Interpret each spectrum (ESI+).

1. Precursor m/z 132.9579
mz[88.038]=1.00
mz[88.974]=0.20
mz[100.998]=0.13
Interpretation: Likely inorganic or metal-containing ion. This scan alone may not settle the call. (p = 0.75). Elutes at 9.6 min.

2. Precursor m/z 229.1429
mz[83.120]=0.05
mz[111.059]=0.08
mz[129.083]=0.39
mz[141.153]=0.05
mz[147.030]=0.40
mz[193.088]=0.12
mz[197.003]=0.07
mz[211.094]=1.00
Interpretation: Ion formula probably C12H21O4+. This scan alone may not settle the call. Some main peaks are unassigned, so the spectrum may be mixed. Elutes at 9.5 min.

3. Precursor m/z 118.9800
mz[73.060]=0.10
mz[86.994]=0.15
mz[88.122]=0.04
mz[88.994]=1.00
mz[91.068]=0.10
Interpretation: Likely inorganic or metal-containing ion. This scan alone may not settle the call. (p = 0.78). Elutes at 9.6 min.

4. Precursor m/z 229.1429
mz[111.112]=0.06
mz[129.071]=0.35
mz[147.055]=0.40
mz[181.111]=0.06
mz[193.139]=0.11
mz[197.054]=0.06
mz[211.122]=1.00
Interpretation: Ion formula C12H21O4+; adduct and structure open. This scan alone may not settle the call. Some main peaks are unassigned, so the spectrum may be mixed. Elutes at 9.6 min.

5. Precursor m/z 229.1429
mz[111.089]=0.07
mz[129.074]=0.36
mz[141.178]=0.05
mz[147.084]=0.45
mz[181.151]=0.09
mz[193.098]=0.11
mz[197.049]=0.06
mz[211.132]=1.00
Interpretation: Ion formula probably C12H21O4+. This scan alone may not settle the call. (p = 0.85). Elutes at 9.6 min.
Peaks: 211.132 = C12H19O3+ (loss of H2O)

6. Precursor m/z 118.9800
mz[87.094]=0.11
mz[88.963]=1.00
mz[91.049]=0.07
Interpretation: Likely inorganic or metal-containing ion. This scan alone may not settle the call. (p = 0.78). Elutes at 9.7 min.

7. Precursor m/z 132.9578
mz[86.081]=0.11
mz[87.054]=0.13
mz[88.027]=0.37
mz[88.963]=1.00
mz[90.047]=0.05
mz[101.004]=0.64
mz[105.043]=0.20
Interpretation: Likely inorganic or metal-containing ion. This scan alone may not settle the call. (p = 0.73). Elutes at 9.5 min.

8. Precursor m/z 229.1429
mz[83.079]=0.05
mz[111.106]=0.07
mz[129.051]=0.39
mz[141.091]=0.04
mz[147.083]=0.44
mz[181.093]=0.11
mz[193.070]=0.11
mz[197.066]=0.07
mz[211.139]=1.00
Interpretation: Ion formula probably C12H21O4+. This scan alone may not settle the call. Some main peaks are unassigned, so the spectrum may be mixed. Elutes at 9.5 min.

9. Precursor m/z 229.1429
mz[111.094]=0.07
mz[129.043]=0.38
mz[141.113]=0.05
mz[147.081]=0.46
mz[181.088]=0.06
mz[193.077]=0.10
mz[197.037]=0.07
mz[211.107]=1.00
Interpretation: Ion formula probably C12H21O4+. This scan alone may not settle the call. Some main peaks are unassigned, so the spectrum may be mixed. Elutes at 9.6 min.

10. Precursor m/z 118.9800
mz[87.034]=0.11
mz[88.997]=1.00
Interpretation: Likely inorganic or metal-containing ion. This scan alone may not settle the call. (p = 0.78). Elutes at 9.7 min.

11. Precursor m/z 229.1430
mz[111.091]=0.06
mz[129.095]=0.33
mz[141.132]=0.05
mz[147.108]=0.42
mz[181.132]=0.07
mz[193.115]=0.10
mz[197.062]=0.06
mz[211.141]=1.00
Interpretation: Ion formula probably C12H21O4+. This scan alone may not settle the call. Some main peaks are unassigned, so the spectrum may be mixed. Elutes at 9.6 min.

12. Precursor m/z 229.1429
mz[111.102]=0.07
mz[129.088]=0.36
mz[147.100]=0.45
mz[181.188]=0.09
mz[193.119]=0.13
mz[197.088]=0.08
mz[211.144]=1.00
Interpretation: Ion formula probably C12H21O4+. This scan alone may not settle the call. Some main peaks are unassigned, so the spectrum may be mixed. Elutes at 9.6 min.

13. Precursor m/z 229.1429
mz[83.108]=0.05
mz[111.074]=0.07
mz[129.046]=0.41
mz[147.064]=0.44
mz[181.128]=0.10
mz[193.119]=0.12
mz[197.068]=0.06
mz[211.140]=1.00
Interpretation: Ion formula probably C12H21O4+. This scan alone may not settle the call. Some main peaks are unassigned, so the spectrum may be mixed. Elutes at 9.5 min.

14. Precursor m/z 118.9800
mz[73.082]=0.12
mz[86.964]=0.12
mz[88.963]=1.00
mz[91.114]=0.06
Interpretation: Likely inorganic or metal-containing ion. This scan alone may not settle the call. (p = 0.78). Elutes at 9.6 min.

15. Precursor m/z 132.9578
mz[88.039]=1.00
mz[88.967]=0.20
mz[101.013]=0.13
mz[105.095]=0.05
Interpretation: Likely inorganic or metal-containing ion. This scan alone may not settle the call. (p = 0.70). Elutes at 9.7 min.

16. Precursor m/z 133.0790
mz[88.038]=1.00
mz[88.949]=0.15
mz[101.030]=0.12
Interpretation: Ion formula probably C5H13N2S+. This scan alone may not settle the call. Some main peaks are unassigned, so the spectrum may be mixed. Elutes at 9.6 min.

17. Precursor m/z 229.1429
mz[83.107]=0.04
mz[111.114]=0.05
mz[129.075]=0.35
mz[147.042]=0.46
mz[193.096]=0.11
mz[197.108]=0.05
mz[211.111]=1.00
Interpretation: Ion formula C12H21O4+; adduct and structure open. This scan alone may not settle the call. Some main peaks are unassigned, so the spectrum may be mixed. Elutes at 9.5 min.

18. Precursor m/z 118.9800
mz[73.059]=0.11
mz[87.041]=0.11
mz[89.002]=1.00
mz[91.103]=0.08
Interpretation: Likely inorganic or metal-containing ion. This scan alone may not settle the call. (p = 0.78). Elutes at 9.6 min.

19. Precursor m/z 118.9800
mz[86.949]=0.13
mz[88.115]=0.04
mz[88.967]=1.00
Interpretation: Likely inorganic or metal-containing ion. This scan alone may not settle the call. (p = 0.78). Elutes at 9.7 min.

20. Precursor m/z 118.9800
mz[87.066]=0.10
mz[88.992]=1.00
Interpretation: Likely inorganic or metal-containing ion. This scan alone may not settle the call. (p = 0.78). Elutes at 9.5 min.

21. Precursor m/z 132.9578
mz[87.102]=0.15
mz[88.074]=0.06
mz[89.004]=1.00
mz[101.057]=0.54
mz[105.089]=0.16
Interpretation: Likely inorganic or metal-containing ion. This scan alone may not settle the call. (p = 0.73). Elutes at 9.5 min.

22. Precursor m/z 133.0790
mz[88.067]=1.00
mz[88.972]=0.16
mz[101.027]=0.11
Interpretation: Ion formula probably C5H13N2S+. This scan alone may not settle the call. Some main peaks are unassigned, so the spectrum may be mixed. Elutes at 9.6 min.

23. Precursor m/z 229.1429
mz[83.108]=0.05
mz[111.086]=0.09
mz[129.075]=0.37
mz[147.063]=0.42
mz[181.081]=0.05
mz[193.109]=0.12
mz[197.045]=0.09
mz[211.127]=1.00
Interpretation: Ion formula probably C12H21O4+. This scan alone may not settle the call. Some main peaks are unassigned, so the spectrum may be mixed. Elutes at 9.7 min.

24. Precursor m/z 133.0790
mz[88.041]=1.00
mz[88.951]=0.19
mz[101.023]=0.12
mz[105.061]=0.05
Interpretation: Ion formula probably C5H13N2S+. This scan alone may not settle the call. Some main peaks are unassigned, so the spectrum may be mixed. Elutes at 9.7 min.

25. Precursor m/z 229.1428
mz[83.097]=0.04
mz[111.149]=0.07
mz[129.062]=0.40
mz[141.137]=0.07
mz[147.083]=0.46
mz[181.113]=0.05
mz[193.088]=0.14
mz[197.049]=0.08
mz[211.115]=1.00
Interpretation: Ion formula probably C12H21O4+. This scan alone may not settle the call. Some main peaks are unassigned, so the spectrum may be mixed. Elutes at 9.5 min.

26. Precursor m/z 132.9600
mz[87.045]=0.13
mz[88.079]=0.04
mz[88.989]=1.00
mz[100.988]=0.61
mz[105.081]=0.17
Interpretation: Likely inorganic or metal-containing ion. This scan alone may not settle the call. (p = 0.78). Elutes at 9.5 min.

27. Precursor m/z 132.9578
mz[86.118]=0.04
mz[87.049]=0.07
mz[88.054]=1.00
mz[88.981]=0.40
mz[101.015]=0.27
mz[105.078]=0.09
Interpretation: Likely inorganic or metal-containing ion. This scan alone may not settle the call. (p = 0.69). Elutes at 9.6 min.

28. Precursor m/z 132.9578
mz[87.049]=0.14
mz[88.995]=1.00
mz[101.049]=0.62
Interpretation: Likely inorganic or metal-containing ion. This scan alone may not settle the call. (p = 0.68). Elutes at 9.5 min.

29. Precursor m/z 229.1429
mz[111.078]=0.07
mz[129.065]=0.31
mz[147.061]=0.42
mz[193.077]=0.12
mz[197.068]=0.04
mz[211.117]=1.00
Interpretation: Ion formula C12H21O4+; adduct and structure open. This scan alone may not settle the call. Some main peaks are unassigned, so the spectrum may be mixed. Elutes at 9.7 min.

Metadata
Organism or sample type: Homo sapiens
Acquired on: LTQ Orbitrap Velos (Thermo Scientific)
Material: maternal plasma
Dataset: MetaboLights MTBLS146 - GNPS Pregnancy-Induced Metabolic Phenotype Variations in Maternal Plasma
Tags: Homo sapiens
